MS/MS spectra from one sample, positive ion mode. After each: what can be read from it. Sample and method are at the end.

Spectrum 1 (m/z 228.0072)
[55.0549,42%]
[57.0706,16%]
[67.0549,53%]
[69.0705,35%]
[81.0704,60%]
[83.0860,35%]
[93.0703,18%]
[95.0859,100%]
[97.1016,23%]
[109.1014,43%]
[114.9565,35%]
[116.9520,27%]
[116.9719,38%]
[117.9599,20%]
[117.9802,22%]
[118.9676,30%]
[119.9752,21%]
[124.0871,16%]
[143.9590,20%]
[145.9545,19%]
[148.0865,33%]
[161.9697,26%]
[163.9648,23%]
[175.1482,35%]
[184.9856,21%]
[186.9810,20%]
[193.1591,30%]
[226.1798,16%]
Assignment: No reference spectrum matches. No formula scored well. Eluted at 225 s.

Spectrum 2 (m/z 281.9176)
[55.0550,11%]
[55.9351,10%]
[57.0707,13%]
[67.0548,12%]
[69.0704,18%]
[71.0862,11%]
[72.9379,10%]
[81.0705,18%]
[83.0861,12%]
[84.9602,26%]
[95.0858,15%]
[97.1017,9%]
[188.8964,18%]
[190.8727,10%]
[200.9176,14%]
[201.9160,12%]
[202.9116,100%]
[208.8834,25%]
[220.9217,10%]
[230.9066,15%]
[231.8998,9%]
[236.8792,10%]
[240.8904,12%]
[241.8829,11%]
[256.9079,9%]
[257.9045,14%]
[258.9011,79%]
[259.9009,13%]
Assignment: Likely inorganic or metal-containing ion. Eluted at 19 s.

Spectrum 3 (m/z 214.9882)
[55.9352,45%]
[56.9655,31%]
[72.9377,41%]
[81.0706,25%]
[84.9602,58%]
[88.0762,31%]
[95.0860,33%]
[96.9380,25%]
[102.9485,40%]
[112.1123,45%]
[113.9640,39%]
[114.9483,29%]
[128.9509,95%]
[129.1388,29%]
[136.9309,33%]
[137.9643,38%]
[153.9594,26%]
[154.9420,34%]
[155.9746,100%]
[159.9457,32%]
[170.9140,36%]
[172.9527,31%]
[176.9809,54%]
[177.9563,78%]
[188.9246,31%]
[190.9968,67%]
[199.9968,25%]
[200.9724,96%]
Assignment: Likely inorganic or metal-containing ion. Eluted at 18 s.

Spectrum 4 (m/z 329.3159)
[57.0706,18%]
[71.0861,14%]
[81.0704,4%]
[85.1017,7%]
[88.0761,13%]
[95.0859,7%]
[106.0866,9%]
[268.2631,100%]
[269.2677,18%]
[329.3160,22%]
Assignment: [M+H]+ of C19H40N2O2; a weak lead is N,N-dimethyl-3-(tetradecanoylamino)propan-1-amine oxide, CCCCCCCCCCCCCC(=O)NCCC[N+](C)(C)[O-] or something close to it. Likely class: Fatty Acyls. Eluted at 174 s.
Fragment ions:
57.0706 C4H9+
71.0861 C5H11+
81.0704 C6H9+
85.1017 C6H13+
88.0761 C4H10NO+
95.0859 C7H11+
106.0866 C4H12NO2+
268.2631 C17H34NO+ (loss of C2H7NO)
329.3160 precursor
Candidates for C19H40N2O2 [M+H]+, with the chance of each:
N,N-dimethyl-3-(tetradecanoylamino)propan-1-amine oxide, CCCCCCCCCCCCCC(=O)NCCC[N+](C)(C)[O-]: 0.68
something else: 0.32

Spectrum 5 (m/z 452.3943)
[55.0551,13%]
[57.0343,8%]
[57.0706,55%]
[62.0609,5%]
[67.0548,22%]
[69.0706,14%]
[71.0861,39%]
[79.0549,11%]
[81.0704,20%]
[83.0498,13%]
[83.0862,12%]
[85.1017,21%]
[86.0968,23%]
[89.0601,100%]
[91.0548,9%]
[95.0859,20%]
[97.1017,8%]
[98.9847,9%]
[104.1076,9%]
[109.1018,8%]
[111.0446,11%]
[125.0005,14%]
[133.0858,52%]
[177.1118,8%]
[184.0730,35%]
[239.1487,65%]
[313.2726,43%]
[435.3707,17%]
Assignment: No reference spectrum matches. No formula scored well. Precursor loses NH3 to 435.3707. By mass alone: 111.0446 C6H7O2+, 109.1018 C8H13+, 104.1076 C5H14NO+, 97.1017 C7H13+, 95.0859 C7H11+, 91.0548 C7H7+, 89.0601 C4H9O2+, 86.0968 C5H12N+, 85.1017 C6H13+, 83.0862 C6H11+, 83.0498 C5H7O+, 81.0704 C6H9+, 79.0549 C6H7+, 71.0861 C5H11+, 69.0706 C5H9+, 67.0548 C5H7+, 62.0609 C2H8NO+, 57.0706 C4H9+, 57.0343 C3H5O+, 55.0551 C4H7+. Commonly read as 89.0601 (polyethylene glycol unit), though other structures fit. Eluted at 190 s.

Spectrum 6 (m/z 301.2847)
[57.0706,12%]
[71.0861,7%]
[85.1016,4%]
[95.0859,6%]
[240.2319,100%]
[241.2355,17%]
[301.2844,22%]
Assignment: [M+H]+ of C17H36N2O2; probably lauramidopropyl dimethylamine oxide, CCCCCCCCCCCC(=O)NCCC[N+](C)(C)[O-] or a near isomer. Likely class: Fatty Acyls. Eluted at 178 s.
Fragment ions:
57.0706 C4H9+
71.0861 C5H11+
85.1016 C6H13+
95.0859 C7H11+
240.2319 C15H30NO+ (loss of C2H7NO)
301.2844 precursor
Candidates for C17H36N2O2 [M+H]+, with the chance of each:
lauramidopropyl dimethylamine oxide, CCCCCCCCCCCC(=O)NCCC[N+](C)(C)[O-]: 0.75
something else: 0.25

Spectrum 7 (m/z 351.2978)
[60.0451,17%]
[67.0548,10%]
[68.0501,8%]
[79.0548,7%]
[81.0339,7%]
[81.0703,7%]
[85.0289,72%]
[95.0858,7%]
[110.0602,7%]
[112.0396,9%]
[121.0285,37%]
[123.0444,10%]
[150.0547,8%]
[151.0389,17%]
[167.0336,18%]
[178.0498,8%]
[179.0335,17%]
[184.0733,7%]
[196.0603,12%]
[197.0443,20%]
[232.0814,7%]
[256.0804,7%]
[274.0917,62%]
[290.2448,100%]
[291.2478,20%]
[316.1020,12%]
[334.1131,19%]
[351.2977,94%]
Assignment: Ion formula C19H40N2NaO2+; adduct and structure open. Another ion of the same compound would help confirm this. Eluted at 164 s.

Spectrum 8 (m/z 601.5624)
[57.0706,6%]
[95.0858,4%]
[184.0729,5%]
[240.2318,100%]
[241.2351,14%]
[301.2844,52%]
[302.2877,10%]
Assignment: Tentative composition C34H73N4O4+. Eluted at 158 s.
Fragment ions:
57.0706 C4H9+
95.0858 C7H11+
301.2844 C17H37N2O2+

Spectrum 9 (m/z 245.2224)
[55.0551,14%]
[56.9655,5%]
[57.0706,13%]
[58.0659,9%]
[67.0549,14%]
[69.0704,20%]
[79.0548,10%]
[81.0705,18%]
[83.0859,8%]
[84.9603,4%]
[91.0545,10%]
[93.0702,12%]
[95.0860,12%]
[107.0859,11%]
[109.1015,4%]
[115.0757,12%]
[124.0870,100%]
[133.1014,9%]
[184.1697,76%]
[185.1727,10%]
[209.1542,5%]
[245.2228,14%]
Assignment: Tentative composition C13H29N2O2+. Another ion of the same compound would help confirm this. Eluted at 143 s.
Fragment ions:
55.0551 C4H7+ (loss of C9H22N2O2)
57.0706 C4H9+ (loss of C9H20N2O2)
58.0659 C3H8N+ (loss of C10H21NO2)
67.0549 C5H7+ (loss of C8H22N2O2)
69.0704 C5H9+ (loss of C8H20N2O2)
79.0548 C6H7+ (loss of C7H22N2O2)
81.0705 C6H9+ (loss of C7H20N2O2)
83.0859 C6H11+ (loss of C7H18N2O2)
91.0545 C7H7+ (loss of C6H22N2O2)
93.0702 C7H9+ (loss of C6H20N2O2)
95.0860 C7H11+ (loss of C6H18N2O2)
107.0859 C8H11+ (loss of C5H18N2O2)
109.1015 C8H13+ (loss of C5H16N2O2)
115.0757 C6H11O2+ (loss of C7H18N2)
133.1014 C10H13+ (loss of C3H16N2O2)
184.1697 C11H22NO+ (loss of C2H7NO)
245.2228 precursor

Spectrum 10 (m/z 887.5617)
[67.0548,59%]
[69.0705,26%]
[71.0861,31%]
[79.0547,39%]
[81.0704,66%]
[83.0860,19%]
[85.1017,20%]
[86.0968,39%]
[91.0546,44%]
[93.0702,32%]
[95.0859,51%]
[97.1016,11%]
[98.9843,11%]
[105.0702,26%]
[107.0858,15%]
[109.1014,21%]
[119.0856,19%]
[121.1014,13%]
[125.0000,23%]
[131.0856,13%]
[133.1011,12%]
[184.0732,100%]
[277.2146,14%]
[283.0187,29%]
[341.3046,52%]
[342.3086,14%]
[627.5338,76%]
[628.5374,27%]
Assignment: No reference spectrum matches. No formula scored well. By mass alone: 133.1011 C10H13+, 131.0856 C10H11+, 121.1014 C9H13+, 119.0856 C9H11+, 109.1014 C8H13+, 107.0858 C8H11+, 105.0702 C8H9+, 97.1016 C7H13+, 95.0859 C7H11+, 93.0702 C7H9+, 91.0546 C7H7+, 86.0968 C5H12N+, 85.1017 C6H13+, 83.0860 C6H11+, 81.0704 C6H9+, 79.0547 C6H7+, 71.0861 C5H11+, 69.0705 C5H9+, 67.0548 C5H7+. Commonly read as 91.0546 (benzyl or tropylium), though other structures fit. Eluted at 237 s.

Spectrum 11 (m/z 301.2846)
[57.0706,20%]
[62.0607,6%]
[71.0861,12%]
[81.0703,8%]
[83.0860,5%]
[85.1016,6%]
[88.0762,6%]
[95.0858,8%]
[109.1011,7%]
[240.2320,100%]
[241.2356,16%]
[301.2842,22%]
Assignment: [M+H]+ of C17H36N2O2; probably lauramidopropyl dimethylamine oxide, CCCCCCCCCCCC(=O)NCCC[N+](C)(C)[O-] or a near isomer. Eluted at 201 s.
Fragment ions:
57.0706 C4H9+
62.0607 C2H8NO+
71.0861 C5H11+
81.0703 C6H9+
83.0860 C6H11+
85.1016 C6H13+
88.0762 C4H10NO+
95.0858 C7H11+
109.1011 C8H13+ (loss of C9H24N2O2)
240.2320 C15H30NO+ (loss of C2H7NO)
301.2842 precursor
Candidates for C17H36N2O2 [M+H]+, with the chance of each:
lauramidopropyl dimethylamine oxide, CCCCCCCCCCCC(=O)NCCC[N+](C)(C)[O-]: 0.73
something else: 0.27

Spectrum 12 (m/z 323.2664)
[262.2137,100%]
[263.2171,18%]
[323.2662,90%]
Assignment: [M+Na]+ of C17H36N2O2; probably lauramidopropyl dimethylamine oxide, CCCCCCCCCCCC(=O)NCCC[N+](C)(C)[O-] or a near isomer. Another ion of the same compound would help confirm this. Eluted at 157 s.
Fragment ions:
262.2137 C15H29NNaO+ (loss of C2H7NO)
323.2662 precursor

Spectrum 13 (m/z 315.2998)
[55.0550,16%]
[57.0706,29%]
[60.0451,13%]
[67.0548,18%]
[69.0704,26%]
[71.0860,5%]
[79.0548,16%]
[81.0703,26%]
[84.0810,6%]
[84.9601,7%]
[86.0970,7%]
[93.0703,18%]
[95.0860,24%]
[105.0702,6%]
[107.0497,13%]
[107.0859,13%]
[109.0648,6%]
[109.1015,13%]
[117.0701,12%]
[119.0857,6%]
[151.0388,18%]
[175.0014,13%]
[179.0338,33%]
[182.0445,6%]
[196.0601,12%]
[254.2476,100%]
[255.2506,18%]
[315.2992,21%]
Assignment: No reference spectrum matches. No formula scored well. By mass alone: 109.1015 C8H13+, 107.0859 C8H11+, 107.0497 C7H7O+, 105.0702 C8H9+, 95.0860 C7H11+, 93.0703 C7H9+, 86.0970 C5H12N+, 84.0810 C5H10N+, 81.0703 C6H9+, 79.0548 C6H7+, 71.0860 C5H11+, 69.0704 C5H9+, 67.0548 C5H7+, 60.0451 C2H6NO+, 57.0706 C4H9+, 55.0550 C4H7+. Eluted at 162 s.

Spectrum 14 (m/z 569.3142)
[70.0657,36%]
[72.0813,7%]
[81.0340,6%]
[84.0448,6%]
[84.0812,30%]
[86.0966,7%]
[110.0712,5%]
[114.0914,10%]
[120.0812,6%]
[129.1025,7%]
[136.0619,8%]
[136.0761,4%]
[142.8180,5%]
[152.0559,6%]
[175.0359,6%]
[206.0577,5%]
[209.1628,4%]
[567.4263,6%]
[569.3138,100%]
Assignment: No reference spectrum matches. No formula scored well. By mass alone: 136.0761 C8H10NO+, 120.0812 C8H10N+, 110.0712 C5H8N3+, 86.0966 C5H12N+, 84.0812 C5H10N+, 84.0448 C4H6NO+, 81.0340 C5H5O+, 72.0813 C4H10N+, 70.0657 C4H8N+. Commonly read as 120.0812 (phenylalanine immonium), 110.0712 (histidine immonium), 86.0966 (leucine or isoleucine immonium), though other structures fit. Eluted at 136 s.

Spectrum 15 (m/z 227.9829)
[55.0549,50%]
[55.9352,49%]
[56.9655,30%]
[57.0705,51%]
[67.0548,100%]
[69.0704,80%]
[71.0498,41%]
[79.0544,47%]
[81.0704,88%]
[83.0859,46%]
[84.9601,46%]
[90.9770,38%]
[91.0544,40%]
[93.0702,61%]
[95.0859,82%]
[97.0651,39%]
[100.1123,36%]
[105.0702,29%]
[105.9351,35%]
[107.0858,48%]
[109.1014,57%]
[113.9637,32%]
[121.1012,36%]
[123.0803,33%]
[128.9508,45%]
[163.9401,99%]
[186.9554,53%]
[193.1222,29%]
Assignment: Probably not a sample metabolite as such: iron adduct ion, FeC6H8N2O4+. This scan alone may not settle the call. Eluted at 137 s.

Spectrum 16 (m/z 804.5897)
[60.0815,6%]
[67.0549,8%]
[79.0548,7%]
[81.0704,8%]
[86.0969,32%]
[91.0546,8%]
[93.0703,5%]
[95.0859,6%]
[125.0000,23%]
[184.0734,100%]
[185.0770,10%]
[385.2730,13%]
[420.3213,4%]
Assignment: Tentative composition C47H83NO7P+. Eluted at 254 s.
Fragment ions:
60.0815 C3H10N+
67.0549 C5H7+
79.0548 C6H7+
81.0704 C6H9+
86.0969 C5H12N+
91.0546 C7H7+
93.0703 C7H9+
95.0859 C7H11+
125.0000 C2H6O4P+
184.0734 C5H15NO4P+

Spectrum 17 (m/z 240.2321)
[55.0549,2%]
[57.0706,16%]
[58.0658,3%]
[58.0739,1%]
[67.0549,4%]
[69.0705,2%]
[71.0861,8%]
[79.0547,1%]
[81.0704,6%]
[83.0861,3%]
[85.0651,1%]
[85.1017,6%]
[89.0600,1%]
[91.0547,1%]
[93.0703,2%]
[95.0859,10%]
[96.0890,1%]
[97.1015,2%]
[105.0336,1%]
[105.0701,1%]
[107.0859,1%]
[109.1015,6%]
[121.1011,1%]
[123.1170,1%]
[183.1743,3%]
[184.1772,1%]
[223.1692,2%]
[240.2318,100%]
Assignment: Likely formula C15H29NO ([M+H]+, ion C15H30NO+). Eluted at 187 s.
Fragment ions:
55.0549 C4H7+ (loss of C11H23NO)
57.0706 C4H9+ (loss of C11H21NO)
58.0658 C3H8N+ (loss of C12H22O)
67.0549 C5H7+ (loss of C10H23NO)
69.0705 C5H9+ (loss of C10H21NO)
71.0861 C5H11+ (loss of C10H19NO)
79.0547 C6H7+ (loss of C9H23NO)
81.0704 C6H9+ (loss of C9H21NO)
83.0861 C6H11+ (loss of C9H19NO)
85.0651 C5H9O+ (loss of C10H21N)
85.1017 C6H13+ (loss of C9H17NO)
91.0547 C7H7+ (loss of C8H23NO)
93.0703 C7H9+ (loss of C8H21NO)
95.0859 C7H11+ (loss of C8H19NO)
97.1015 C7H13+ (loss of C8H17NO)
105.0701 C8H9+ (loss of C7H21NO)
107.0859 C8H11+ (loss of C7H19NO)
109.1015 C8H13+ (loss of C7H17NO)
121.1011 C9H13+ (loss of C6H17NO)
123.1170 C9H15+ (loss of C6H15NO)
183.1743 C12H23O+ (loss of C3H7N)
240.2318 precursor

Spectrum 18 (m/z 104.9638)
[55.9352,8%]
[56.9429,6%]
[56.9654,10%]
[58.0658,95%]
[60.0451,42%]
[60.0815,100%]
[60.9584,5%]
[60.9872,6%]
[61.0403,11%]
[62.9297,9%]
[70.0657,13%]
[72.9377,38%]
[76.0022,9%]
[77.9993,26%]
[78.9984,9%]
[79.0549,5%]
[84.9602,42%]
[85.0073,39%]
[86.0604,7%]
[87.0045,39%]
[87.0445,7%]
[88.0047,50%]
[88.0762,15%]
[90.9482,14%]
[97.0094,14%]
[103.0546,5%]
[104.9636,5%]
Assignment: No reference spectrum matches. No formula scored well. Precursor loses CH4O to 72.9377. Eluted at 21 s.

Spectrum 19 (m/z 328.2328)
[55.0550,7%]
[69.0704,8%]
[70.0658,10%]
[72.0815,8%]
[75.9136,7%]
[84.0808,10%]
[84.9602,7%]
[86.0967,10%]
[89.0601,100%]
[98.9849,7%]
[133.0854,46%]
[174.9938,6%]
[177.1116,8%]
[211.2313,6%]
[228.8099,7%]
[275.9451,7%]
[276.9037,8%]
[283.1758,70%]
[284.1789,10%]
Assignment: Tentatively CCOCCOCCOCCOCCOCCOCCO (C14H30O7, [M+NH4]+). Likely class: Organooxygen compounds. Eluted at 125 s.
Fragment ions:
55.0550 C4H7+
69.0704 C5H9+
89.0601 C4H9O2+
133.0854 C6H13O3+ (loss of C8H21NO4)
283.1758 C12H27O7+ (loss of C2H7N)
Candidates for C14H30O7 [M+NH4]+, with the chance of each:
CCOCCOCCOCCOCCOCCOCCO: 0.59
something else: 0.41

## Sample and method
Organism or sample type: Mus musculus
MS platform: Q Exactive
Study design: Untargeted LC-MS of mouse heart slices, examined for carnitine-related metabolites in positive mode. Slices were extracted with different solvent schemes, and vehicle and carnitine-treated slices plus blanks and pooled QC were run.
Preparation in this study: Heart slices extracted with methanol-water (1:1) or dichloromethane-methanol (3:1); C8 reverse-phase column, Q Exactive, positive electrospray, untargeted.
Sample: extract: methanol-water (1:1); latitude and longitude as deposited: 35.19 N, 97.44 W; method: C8 column, positive mode, Q Exactive; material: heart slices
Data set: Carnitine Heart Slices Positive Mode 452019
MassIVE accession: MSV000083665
